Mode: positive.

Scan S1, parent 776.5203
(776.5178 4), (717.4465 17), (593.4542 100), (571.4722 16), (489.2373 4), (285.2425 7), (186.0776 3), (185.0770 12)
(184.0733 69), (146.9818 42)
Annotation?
Tentatively the lipid PC 34:4 (C42H76NO8P, [M+Na]+). (p = 0.53). tR 16.7 min.
Peaks:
  146.9818 C2H5NaO4P+
  285.2425 C17H33O3+
  571.4722 C37H63O4+
  717.4465 C39H67NaO8P+ (C3H9N lost)
  776.5178 precursor

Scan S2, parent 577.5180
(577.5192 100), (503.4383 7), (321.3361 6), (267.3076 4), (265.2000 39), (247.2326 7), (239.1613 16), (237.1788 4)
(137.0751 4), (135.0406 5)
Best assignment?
Composition C37H69O4+; not identified further. This scan alone may not settle the call. tR 16.9 min.

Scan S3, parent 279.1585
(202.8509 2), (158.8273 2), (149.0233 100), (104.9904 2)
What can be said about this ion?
Likely formula C16H22O4 ([M+H]+, ion C16H23O4+). (p = 0.77). tR 17.0 min.
Peaks:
  149.0233 C8H5O3+
Structure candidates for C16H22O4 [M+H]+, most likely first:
  Dibutyl phthalate, CCCCOC(=O)c1ccccc1C(=O)OCCCC, p=0.27
  Octyl hydrogen phthalate, CCCCCCCCOC(=O)c1ccccc1C(=O)O, p=0.07
  Diisobutyl phthalate, CC(C)COC(=O)c1ccccc1C(=O)OCC(C)C, p=0.06
  something else, p=0.60

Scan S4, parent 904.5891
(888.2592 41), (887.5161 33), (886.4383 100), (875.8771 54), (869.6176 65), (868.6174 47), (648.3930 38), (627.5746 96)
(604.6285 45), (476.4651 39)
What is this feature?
Best ion formula, uncertain: C47H87NO13P+. Some main peaks are unassigned, so the spectrum may be mixed. tR 17.2 min.

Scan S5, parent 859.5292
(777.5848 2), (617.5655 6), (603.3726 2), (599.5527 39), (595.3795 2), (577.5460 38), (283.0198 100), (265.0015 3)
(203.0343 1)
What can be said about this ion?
Likely formula C43H81O13P ([M+Na]+, ion C43H81NaO13P+). Class: Glycerophospholipids. This scan alone may not settle the call. (p = 0.80). tR 16.8 min.

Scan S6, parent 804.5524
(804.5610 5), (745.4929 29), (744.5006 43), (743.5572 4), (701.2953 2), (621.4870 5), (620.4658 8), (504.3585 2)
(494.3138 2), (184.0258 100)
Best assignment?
Best ion formula, uncertain: C46H79NO8P+. This scan alone may not settle the call. tR 16.6 min.

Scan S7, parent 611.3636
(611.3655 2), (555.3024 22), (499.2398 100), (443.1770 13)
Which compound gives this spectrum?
Best ion formula, uncertain: C40H52O3P+. Class: Benzene and substituted derivatives. (p = 0.66). tR 16.6 min.
Peaks:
  443.1770 C28H28O3P+
  499.2398 C32H36O3P+
  555.3024 C36H44O3P+ (C4H8 lost)
  611.3655 precursor
Structure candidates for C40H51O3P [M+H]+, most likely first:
  CC(C)(C)c1ccc(OP(Oc2ccc(-c3ccccc3)cc2)Oc2ccc(C(C)(C)C)cc2C(C)(C)C)c(C(C)(C)C)c1 (in silico), p=0.10
  something else, p=0.90

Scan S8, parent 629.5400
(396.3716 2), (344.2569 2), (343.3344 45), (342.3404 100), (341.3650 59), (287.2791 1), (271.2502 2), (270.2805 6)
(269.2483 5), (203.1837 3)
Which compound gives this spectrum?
Best ion formula, uncertain: C41H71O4+. What was isolated is the M+2 isotope of that ion. tR 17.2 min.

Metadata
Organism or sample type: Homo sapiens
Instrument: LTQ Velos ETD
Material: blood plasma
Clinical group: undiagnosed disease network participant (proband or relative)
Method: LC-MS/MS lipidomics positive mode
Project: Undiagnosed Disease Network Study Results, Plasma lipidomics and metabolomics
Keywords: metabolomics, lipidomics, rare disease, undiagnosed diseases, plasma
